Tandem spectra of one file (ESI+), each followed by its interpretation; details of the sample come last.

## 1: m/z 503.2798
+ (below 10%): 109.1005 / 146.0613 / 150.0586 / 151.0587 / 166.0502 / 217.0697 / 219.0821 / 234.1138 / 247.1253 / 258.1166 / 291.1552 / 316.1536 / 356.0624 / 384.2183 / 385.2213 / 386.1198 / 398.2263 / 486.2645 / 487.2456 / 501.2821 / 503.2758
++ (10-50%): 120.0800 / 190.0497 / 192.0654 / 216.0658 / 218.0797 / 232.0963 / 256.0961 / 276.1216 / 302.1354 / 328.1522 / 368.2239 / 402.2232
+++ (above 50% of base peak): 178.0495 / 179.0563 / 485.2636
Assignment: Tentative composition C27H39N2O7+. Confidence 0.58. Observed at 327 s.
Assigned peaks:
  503.2758 precursor
  487.2456 C26H35N2O7+ (CH4 lost)
  485.2636 C27H37N2O6+ (H2O lost)
  385.2213 C20H33O7+
  368.2239 C26H28N2+•
  328.1522 C19H22NO4+
  316.1536 C18H22NO4+
  302.1354 C14H22O7+•
  291.1552 C12H23N2O6+
  276.1216 C15H18NO4+
  256.0961 C15H14NO3+
  232.0963 C13H14NO3+
  218.0797 C12H12NO3+
  216.0658 C12H10NO3+
  192.0654 C10H10NO3+
  190.0497 C10H8NO3+
  179.0563 C9H9NO3+•
  178.0495 C9H8NO3+
  166.0502 C8H8NO3+
  151.0587 C5H11O5+
  120.0800 C8H10N+
  109.1005 C8H13+

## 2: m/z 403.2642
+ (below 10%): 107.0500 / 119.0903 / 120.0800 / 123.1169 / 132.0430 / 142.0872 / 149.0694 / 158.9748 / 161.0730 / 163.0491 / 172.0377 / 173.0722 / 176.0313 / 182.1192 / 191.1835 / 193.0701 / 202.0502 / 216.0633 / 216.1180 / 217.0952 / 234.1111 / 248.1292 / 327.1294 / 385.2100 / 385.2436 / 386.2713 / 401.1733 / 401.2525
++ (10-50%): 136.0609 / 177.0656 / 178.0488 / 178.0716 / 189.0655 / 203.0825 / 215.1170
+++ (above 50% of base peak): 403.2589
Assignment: Tentative composition C23H35N2O4+. Confidence 0.83. Observed at 290 s.
Assigned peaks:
  403.2589 precursor
  248.1292 C14H18NO3+
  234.1111 C13H16NO3+
  217.0952 C12H13N2O2+
  215.1170 C13H15N2O+
  203.0825 C11H11N2O2+
  202.0502 C11H8NO3+
  189.0655 C10H9N2O2+
  178.0488 C9H8NO3+
  177.0656 C9H9N2O2+
  172.0377 C10H6NO2+
  163.0491 C8H7N2O2+
  136.0609 C4H10NO4+
  132.0430 C8H6NO+
  123.1169 C9H15+
  120.0800 C8H10N+
  107.0500 C7H7O+

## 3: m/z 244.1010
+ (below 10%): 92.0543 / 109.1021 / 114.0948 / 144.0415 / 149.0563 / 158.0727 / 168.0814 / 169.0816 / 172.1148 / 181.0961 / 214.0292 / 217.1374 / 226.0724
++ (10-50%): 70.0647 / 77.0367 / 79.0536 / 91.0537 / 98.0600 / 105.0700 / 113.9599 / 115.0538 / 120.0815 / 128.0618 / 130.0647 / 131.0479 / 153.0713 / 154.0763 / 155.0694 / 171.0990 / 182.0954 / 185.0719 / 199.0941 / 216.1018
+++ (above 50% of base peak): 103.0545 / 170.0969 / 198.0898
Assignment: Tentative composition C14H14NO3+. This scan alone may not settle the call. Confidence 0.60. Observed at 284 s.
Assigned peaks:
  216.1018 C13H14NO2+ (CO lost)
  198.0898 C13H12NO+ (CH2O2 lost)
  182.0954 C13H12N+ (CH2O3 lost)
  170.0969 C12H12N+ (C2H2O3 lost)
  168.0814 C12H10N+ (C2H4O3 lost)
  155.0694 C8H11O3+ (C6H3N lost)
  154.0763 C12H10+•
  131.0479 C9H7O+
  130.0647 C9H8N+
  128.0618 C10H8+•
  120.0815 C8H10N+
  115.0538 C9H7+
  105.0700 C8H9+
  103.0545 C8H7+
  98.0600 C5H8NO+
  91.0537 C7H7+
  79.0536 C6H7+
  70.0647 C4H8N+

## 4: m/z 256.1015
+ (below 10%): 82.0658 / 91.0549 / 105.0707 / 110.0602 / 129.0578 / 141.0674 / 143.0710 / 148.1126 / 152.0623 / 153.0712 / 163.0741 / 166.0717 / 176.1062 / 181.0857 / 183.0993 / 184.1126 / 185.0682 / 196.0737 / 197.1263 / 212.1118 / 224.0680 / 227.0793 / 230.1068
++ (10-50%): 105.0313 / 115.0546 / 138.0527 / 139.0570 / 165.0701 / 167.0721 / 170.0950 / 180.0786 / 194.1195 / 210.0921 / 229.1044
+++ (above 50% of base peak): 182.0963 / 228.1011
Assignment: Tentatively O=Cc1ccc2n1C(Cc1ccccc1)C(=O)OC2 (C15H13NO3, [M+H]+). Confidence 0.58. Observed at 306 s.
Possible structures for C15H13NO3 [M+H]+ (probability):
  O=Cc1ccc2n1C(Cc1ccccc1)C(=O)OC2 (0.58)
  O=C(O)Cc1cc2c([nH]1)C(=O)c1ccccc1CC2 (0.04)
  not listed (0.38)
Assigned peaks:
  228.1011 C14H14NO2+ (CO lost)
  210.0921 C14H12NO+ (CH2O2 lost)
  184.1126 C13H14N+ (C2O3 lost)
  182.0963 C13H12N+ (C2H2O3 lost)
  170.0950 C12H12N+ (C3H2O3 lost)
  167.0721 C12H9N+•
  165.0701 C13H9+ (C2H5NO3 lost)
  163.0741 C10H11O2+ (C5H3NO lost)
  115.0546 C9H7+
  110.0602 C6H8NO+
  105.0707 C8H9+
  91.0549 C7H7+
  82.0658 C5H8N+

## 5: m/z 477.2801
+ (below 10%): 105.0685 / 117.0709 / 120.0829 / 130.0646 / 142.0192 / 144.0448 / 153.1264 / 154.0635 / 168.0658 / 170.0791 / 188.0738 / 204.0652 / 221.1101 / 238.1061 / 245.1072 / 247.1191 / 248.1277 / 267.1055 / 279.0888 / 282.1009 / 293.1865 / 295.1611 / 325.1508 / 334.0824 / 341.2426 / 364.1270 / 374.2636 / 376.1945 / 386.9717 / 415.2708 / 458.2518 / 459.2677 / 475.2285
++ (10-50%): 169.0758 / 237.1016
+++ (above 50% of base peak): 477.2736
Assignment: Fragments with one fitting formula: 168.0658 C8H10NO3+, 130.0646 C9H8N+. Observed at 365 s.

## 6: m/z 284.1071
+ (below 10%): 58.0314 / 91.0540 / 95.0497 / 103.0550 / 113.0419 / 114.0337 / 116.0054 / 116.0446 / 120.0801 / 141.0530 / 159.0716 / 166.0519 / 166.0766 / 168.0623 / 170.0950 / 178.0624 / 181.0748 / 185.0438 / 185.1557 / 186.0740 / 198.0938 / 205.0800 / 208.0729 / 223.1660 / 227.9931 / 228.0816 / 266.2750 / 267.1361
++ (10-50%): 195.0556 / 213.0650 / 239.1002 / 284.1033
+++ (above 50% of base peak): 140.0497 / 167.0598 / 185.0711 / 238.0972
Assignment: Tentatively 2-(9H-pyrido[3,4-b]indole-3-carbonylamino)propanoic acid, CC(NC(=O)c1cc2c(cn1)[nH]c1ccccc12)C(=O)O (C15H13N3O3, [M+H]+). Confidence 0.61. Observed at 336 s.
Possible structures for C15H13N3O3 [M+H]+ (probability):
  2-(9H-pyrido[3,4-b]indole-3-carbonylamino)propanoic acid, CC(NC(=O)c1cc2c(cn1)[nH]c1ccccc12)C(=O)O (0.61)
  CC(NC(=O)c1nccc2c1[nH]c1ccccc12)C(=O)O (in silico) (0.05)
  not listed (0.34)
Assigned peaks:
  284.1033 precursor
  238.0972 C14H12N3O+ (CH2O2 lost)
  213.0650 C12H9N2O2+ (C3H5NO lost)
  195.0556 C12H7N2O+ (C3H7NO2 lost)
  185.0711 C11H9N2O+ (C4H5NO2 lost)
  167.0598 C11H7N2+
  140.0497 C10H6N+
  103.0550 C8H7+
  91.0540 C7H7+

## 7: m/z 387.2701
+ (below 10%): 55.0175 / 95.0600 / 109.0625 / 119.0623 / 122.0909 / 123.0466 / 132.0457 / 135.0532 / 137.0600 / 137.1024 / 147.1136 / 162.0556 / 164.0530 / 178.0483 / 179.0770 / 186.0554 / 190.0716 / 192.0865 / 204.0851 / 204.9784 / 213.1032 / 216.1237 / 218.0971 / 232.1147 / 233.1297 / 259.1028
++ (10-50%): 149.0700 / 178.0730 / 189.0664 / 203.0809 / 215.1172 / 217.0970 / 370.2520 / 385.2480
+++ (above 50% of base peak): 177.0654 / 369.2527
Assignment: Likely formula C23H34N2O3 ([M+H]+, ion C23H35N2O3+). Confidence 0.75. Observed at 310 s.
Assigned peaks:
  369.2527 C23H33N2O2+ (H2O lost)
  217.0970 C12H13N2O2+
  215.1172 C13H15N2O+
  203.0809 C11H11N2O2+
  189.0664 C10H9N2O2+
  178.0730 C9H10N2O2+•
  178.0483 C9H8NO3+
  177.0654 C9H9N2O2+
  149.0700 C8H9N2O+
  95.0600 C5H7N2+

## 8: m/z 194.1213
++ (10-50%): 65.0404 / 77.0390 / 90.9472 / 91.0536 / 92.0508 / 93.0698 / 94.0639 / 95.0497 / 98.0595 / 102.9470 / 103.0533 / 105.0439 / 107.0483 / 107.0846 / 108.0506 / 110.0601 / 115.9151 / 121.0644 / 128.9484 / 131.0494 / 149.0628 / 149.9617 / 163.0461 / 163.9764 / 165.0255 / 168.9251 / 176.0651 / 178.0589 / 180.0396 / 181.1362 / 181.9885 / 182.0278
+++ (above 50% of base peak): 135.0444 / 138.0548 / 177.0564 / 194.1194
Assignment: Unassigned. Observed at 299 s.

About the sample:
Mass spectrometer: Xevo G2 Q-Tof
Sample metadata: run type: medium control
Title: Stachybotrys at
Accession: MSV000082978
